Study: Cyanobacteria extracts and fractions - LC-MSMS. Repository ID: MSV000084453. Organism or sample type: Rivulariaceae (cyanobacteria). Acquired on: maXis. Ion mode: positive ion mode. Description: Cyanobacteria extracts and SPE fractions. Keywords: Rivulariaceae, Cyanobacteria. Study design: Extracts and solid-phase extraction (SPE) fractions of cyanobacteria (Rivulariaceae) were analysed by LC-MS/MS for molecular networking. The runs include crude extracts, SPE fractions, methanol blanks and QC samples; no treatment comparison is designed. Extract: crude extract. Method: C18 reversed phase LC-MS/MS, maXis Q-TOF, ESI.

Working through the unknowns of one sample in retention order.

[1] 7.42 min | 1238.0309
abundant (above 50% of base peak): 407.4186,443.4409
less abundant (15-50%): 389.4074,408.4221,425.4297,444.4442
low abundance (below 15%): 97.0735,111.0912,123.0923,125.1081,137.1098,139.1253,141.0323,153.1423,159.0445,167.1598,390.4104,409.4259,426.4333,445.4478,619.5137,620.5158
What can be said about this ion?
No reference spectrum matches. No confident formula. Low-mass fragments fit 125.1081 C7H13N2+, 111.0912 C6H11N2+.

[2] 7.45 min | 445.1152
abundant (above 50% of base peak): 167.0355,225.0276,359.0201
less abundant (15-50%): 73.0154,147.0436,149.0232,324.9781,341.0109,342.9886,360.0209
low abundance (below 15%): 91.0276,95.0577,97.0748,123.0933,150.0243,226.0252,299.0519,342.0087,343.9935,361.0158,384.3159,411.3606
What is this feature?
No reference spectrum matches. No confident formula. Neutral losses: C6H10O4 to 299.0519.

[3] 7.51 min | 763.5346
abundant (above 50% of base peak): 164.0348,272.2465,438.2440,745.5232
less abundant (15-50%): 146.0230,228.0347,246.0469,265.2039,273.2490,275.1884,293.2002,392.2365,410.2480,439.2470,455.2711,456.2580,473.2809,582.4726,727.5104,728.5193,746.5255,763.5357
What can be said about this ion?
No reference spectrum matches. No confident formula. Neutral losses: 2 H2O to 727.5104.
